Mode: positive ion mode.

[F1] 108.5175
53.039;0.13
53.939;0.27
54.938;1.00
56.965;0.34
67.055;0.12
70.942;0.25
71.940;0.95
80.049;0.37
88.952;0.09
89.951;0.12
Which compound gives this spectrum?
Likely inorganic or metal-containing ion. Confidence 0.80. Eluted at 657 s.

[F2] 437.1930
84.918;0.01
86.116;0.01
150.020;0.01
186.097;0.01
201.990;0.01
303.121;0.12 (C15H20NaO5+)
381.777;0.01
403.015;0.01
409.280;0.01
437.193;1.00 (precursor)
Best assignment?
Best ion formula, uncertain: C24H30NaO6+. This scan alone may not settle the call. Confidence 0.89. Eluted at 656 s.
Chance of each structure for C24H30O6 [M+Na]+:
Dimethyldibenzylidene sorbitol, Cc1ccc(C2OC3COC(c4ccc(C)c(C)c4)OC3C(C(O)CO)O2)cc1C (0.05)
CCc1ccc(C2OC3COC(c4ccc(CC)cc4)OC3C(C(O)CO)O2)cc1 (0.04)
Eplerenone, COC(=O)C1CC2=CC(=O)CCC2(C)C23OC2CC2(C)C(CCC24CCC(=O)O4)C13 (0.04)
Cc1ccc(C2OC3COC(c4ccc(C)cc4C)OC3C(C(O)CO)O2)c(C)c1 (0.03)
something else (0.84)

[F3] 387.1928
51.023;0.18 (C4H3+)
57.070;0.35 (C4H9+)
71.049;0.28 (C4H7O+)
83.049;0.42 (C5H7O+)
95.049;0.20 (C6H7O+)
101.060;0.16 (C5H9O2+)
175.015;1.00
275.068;0.14
331.130;0.65 (C17H19N2O5+)
387.193;0.88 (precursor)
Which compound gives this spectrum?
Best ion formula, uncertain: C21H27N2O5+. Confidence 0.75. Eluted at 652 s.

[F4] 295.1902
55.018;0.37 (C3H3O+)
56.965;0.37
57.070;1.00 (C4H9+)
57.935;0.34
73.028;0.15 (C3H5O2+)
85.028;0.94 (C4H5O2+)
101.024;0.42 (C4H5O3+)
221.117;0.87 (C13H17O3+)
239.128;0.24 (C13H19O4+)
295.191;0.70 (precursor)
What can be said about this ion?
Ion C17H27O4+, likely [M+H]+ of C17H26O4; structure open. Confidence 0.84. Eluted at 657 s.

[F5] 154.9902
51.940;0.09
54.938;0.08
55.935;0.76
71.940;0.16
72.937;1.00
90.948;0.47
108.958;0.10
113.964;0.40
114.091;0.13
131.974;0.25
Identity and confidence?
Likely inorganic or metal-containing ion. Confidence 0.80. Eluted at 651 s.

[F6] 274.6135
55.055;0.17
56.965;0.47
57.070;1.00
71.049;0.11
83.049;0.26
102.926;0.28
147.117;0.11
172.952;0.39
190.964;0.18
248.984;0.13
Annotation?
Fragments with one fitting formula: 71.049 C4H7O+, 57.070 C4H9+, 55.055 C4H7+. Formula: undetermined. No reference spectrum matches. Eluted at 653 s.

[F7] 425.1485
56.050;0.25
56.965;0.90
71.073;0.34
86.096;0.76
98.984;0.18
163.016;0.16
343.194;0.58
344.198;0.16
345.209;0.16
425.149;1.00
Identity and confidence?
Fragments with one fitting formula: 86.096 C5H12N+, 56.050 C3H6N+. Formula: undetermined. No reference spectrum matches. Eluted at 655 s.

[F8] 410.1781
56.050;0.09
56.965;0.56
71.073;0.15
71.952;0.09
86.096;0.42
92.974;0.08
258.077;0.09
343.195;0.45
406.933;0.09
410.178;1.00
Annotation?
Fragments with one fitting formula: 86.096 C5H12N+, 56.050 C3H6N+. Formula: undetermined. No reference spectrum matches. Eluted at 655 s.

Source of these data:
Organism or sample type: Homo sapiens
MS platform: Q Exactive
Study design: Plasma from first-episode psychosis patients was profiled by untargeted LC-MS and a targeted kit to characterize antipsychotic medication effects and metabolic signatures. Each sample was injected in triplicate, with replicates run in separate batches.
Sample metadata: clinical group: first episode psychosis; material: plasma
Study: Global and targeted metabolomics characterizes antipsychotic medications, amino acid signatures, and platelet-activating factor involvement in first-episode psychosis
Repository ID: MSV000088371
